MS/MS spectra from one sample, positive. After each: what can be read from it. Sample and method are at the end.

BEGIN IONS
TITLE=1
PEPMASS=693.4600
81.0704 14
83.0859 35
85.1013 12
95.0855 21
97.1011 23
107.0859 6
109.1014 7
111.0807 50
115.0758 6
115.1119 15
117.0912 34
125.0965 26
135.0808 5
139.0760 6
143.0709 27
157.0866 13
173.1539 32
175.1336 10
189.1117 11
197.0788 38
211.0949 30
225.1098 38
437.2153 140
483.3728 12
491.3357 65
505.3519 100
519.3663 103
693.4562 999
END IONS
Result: Small ions: 173.1539 C10H21O2+, 157.0866 C8H13O3+, 143.0709 C7H11O3+, 125.0965 C8H13O+, 117.0912 C6H13O2+, 115.1119 C7H15O+, 111.0807 C7H11O+, 109.1014 C8H13+, 97.1011 C7H13+, 95.0855 C7H11+, 85.1013 C6H13+, 83.0859 C6H11+, 81.0704 C6H9+. No formula scored well. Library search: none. RT = 12.6 min

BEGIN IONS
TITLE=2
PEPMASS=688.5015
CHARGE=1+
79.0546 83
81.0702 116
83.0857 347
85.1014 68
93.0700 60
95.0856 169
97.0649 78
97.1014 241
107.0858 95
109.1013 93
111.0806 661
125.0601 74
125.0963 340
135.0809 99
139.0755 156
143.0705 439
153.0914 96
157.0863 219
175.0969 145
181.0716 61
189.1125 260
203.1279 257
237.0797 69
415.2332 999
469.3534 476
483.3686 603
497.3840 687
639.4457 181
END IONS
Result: Small ions: 157.0863 C8H13O3+, 153.0914 C9H13O2+, 143.0705 C7H11O3+, 139.0755 C8H11O2+, 135.0809 C9H11O+, 125.0963 C8H13O+, 125.0601 C7H9O2+, 111.0806 C7H11O+, 109.1013 C8H13+, 107.0858 C8H11+, 97.1014 C7H13+, 97.0649 C6H9O+, 95.0856 C7H11+, 93.0700 C7H9+, 85.1014 C6H13+, 83.0857 C6H11+, 81.0702 C6H9+, 79.0546 C6H7+. No formula scored well. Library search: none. RT = 12.6 min

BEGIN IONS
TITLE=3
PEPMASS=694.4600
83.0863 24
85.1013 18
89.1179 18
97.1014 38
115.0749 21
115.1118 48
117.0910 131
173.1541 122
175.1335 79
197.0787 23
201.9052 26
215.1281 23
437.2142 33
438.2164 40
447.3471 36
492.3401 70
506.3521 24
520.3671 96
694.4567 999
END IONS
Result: Small ions: 173.1541 C10H21O2+, 117.0910 C6H13O2+, 115.1118 C7H15O+, 97.1014 C7H13+, 85.1013 C6H13+. No formula scored well. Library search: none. RT = 12.6 min

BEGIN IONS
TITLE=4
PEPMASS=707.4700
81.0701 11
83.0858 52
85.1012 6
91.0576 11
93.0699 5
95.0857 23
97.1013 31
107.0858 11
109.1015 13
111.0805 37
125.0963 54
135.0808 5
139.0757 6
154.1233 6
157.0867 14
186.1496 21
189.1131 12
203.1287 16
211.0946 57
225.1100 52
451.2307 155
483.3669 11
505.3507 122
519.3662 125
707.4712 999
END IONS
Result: Small ions: 125.0963 C8H13O+, 111.0805 C7H11O+, 109.1015 C8H13+, 107.0858 C8H11+, 97.1013 C7H13+, 95.0857 C7H11+, 83.0858 C6H11+, 81.0701 C6H9+. No formula scored well. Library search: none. RT = 12.8 min

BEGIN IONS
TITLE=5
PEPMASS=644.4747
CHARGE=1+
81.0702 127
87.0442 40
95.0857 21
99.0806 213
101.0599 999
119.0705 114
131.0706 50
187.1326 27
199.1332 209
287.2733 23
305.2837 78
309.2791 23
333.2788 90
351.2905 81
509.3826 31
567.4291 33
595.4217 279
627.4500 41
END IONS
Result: Small ions: 131.0706 C6H11O3+, 119.0705 C5H11O3+, 101.0599 C5H9O2+, 99.0806 C6H11O+, 81.0702 C6H9+. No formula scored well. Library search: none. RT = 12.9 min

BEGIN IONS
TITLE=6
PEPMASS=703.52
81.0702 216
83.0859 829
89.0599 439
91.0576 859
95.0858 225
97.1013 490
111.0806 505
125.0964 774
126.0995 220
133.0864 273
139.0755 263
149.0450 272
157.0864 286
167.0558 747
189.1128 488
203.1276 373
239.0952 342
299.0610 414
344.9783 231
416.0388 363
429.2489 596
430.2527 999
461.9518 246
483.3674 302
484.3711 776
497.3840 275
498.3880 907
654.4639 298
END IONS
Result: Small ions: 157.0864 C8H13O3+, 149.0450 C5H9O5+, 139.0755 C8H11O2+, 133.0864 C6H13O3+, 125.0964 C8H13O+, 111.0806 C7H11O+, 97.1013 C7H13+, 95.0858 C7H11+, 89.0599 C4H9O2+, 83.0859 C6H11+, 81.0702 C6H9+. No formula scored well. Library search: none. RT = 12.9 min

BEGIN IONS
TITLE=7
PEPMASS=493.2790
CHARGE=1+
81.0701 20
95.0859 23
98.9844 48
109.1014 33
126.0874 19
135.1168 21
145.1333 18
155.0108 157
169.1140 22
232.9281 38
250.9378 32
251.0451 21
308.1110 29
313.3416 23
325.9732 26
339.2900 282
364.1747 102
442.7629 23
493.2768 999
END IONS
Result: Small ions: 145.1333 C7H17N2O+, 135.1168 C10H15+, 109.1014 C8H13+, 95.0859 C7H11+, 81.0701 C6H9+. No formula scored well. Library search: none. RT = 13.1 min

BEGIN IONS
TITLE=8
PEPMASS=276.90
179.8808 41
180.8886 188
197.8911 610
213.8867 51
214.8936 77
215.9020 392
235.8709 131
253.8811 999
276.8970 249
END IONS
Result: Likely inorganic or metal-containing ion. Confidence 0.80. RT = 13.6 min

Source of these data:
Source given for the study: environmental samples
Instrument: Q Exactive
Sample: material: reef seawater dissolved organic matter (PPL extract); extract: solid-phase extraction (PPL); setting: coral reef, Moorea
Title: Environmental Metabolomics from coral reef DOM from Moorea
